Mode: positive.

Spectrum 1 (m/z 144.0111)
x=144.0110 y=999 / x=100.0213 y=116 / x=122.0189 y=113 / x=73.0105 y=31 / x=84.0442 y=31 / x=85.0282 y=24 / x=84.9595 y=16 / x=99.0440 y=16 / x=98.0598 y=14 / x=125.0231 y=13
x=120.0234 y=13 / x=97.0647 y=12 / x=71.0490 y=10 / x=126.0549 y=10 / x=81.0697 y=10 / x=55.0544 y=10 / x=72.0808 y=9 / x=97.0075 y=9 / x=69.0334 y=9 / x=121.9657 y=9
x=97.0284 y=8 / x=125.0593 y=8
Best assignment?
Mass differences fit CO2 to 100.0213. By mass alone: 97.0284 C5H5O2+, 85.0282 C4H5O2+, 84.0442 C4H6NO+, 69.0334 C4H5O+. Often a marker: 84.0442 (glutamate or glutamine fragment); isomers are possible. RT 0.8 min.

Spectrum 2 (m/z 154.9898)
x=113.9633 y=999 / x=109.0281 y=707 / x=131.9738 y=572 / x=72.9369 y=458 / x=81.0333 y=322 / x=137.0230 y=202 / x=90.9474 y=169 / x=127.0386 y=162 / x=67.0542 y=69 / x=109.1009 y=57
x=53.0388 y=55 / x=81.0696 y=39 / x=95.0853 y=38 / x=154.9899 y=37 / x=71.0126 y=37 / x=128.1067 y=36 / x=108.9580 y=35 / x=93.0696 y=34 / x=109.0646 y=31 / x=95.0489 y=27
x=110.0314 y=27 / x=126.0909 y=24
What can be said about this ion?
Likely iron adduct ion: FeC4H7N2O+. RT 0.9 min.

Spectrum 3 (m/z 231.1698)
x=86.0962 y=999 "C5H12N+ loss of C6H11NO3" / x=72.0807 y=899 "C4H10N+ loss of C7H13NO3" / x=231.1700 y=104 "precursor" / x=132.1016 y=72 "C6H14NO2+ loss of C5H9NO" / x=185.1644 y=47 "C10H21N2O+ loss of CH2O2" / x=55.0544 y=43 "C4H7+ loss of C7H16N2O3" / x=87.0995 y=39 / x=116.0704 y=29 / x=118.0859 y=29 / x=151.0728 y=23
x=69.0699 y=23 / x=117.0739 y=22
What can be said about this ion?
Tentatively ValylIsoleucine, CCC(C)C(NC(=O)C(N)C(C)C)C(=O)O or a related isomer (C11H22N2O3, [M+H]+). RT 0.8 min.

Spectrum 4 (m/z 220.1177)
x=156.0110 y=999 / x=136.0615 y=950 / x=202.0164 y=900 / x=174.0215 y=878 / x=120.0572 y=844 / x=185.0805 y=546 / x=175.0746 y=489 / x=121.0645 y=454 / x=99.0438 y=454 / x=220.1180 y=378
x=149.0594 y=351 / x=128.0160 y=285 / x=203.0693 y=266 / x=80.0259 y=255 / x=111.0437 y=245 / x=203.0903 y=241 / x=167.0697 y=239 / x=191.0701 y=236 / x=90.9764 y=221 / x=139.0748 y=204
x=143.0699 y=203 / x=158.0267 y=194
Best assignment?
Composition C9H18NO5+; not identified further. This scan alone may not settle the call. RT 0.9 min.

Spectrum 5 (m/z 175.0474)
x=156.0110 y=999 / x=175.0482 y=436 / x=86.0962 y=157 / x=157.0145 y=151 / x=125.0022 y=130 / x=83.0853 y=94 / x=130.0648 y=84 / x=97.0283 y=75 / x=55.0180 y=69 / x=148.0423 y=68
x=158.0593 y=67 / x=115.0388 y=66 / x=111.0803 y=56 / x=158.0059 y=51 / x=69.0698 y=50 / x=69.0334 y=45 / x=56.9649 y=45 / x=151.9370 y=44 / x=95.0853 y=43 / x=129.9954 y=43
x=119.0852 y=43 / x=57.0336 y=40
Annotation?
By mass alone: 115.0388 C5H7O3+, 97.0283 C5H5O2+, 55.0180 C3H3O+. RT 0.8 min.

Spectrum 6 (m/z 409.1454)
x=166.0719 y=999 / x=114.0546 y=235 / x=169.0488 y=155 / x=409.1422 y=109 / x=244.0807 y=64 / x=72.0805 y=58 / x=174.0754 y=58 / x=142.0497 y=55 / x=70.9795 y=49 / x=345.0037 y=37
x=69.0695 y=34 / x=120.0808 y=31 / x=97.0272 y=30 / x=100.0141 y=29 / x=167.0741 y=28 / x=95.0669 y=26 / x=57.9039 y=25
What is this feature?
Tentative formulas, best first: C16H21N6O7+ (80% of fragment height). By mass alone: 166.0719 C6H8N5O+, 142.0497 C6H8NO3+, 114.0546 C5H8NO2+, 72.0805 C4H10N+. RT 0.8 min.

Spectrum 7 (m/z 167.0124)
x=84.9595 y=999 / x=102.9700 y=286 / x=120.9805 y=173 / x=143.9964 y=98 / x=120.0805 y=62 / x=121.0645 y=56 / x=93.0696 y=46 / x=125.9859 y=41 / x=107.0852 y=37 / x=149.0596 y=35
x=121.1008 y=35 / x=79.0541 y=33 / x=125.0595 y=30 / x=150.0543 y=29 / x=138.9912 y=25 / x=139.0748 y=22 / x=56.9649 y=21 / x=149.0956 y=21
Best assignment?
Reads as inorganic or metal-containing ion. RT 0.9 min.

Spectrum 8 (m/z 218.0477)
x=132.0475 y=999 "C5H10NOS+ loss of C3H2O3" / x=176.9714 y=794 / x=104.0526 y=555 "C4H10NS+ loss of C4H2O4" / x=137.0594 y=555 "C8H9O2+ loss of H3NO2S" / x=156.0651 y=496 "C7H10NO3+ loss of CH2OS" / x=194.9820 y=436 / x=190.0526 y=430 "C7H12NO3S+ loss of CO" / x=87.0261 y=387 "C4H7S+ loss of C4H5NO4" / x=200.0372 y=301 "C8H10NO3S+ loss of H2O" / x=104.0339 y=237 "C3H6NO3+ loss of C5H6OS"
x=128.9505 y=236 / x=146.9609 y=219 "C3HNO4S+•" / x=70.0650 y=210 "C4H8N+ loss of C4H4O4S" / x=158.0595 y=193 / x=218.0474 y=191 "precursor" / x=183.0647 y=187 / x=191.0700 y=132 / x=194.9431 y=122 / x=172.0423 y=115 "C7H10NO2S+ loss of CH2O2" / x=190.9512 y=115
x=201.0544 y=113 / x=87.0076 y=84 "C3H3O3+ loss of C5H9NOS"
Identity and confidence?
Best ion formula, uncertain: C8H12NO4S+. RT 0.9 min.

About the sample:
Source: Alternaria
Acquired on: Q Exactive
Study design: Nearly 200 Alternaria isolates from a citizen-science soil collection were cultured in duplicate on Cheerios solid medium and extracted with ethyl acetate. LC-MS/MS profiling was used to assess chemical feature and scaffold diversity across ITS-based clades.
Extract: ethyl acetate
Method: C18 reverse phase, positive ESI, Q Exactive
Material: fungal culture extract
Time: 3 weeks
Data set: Chemical and Genetic Fungal Diversity
Repository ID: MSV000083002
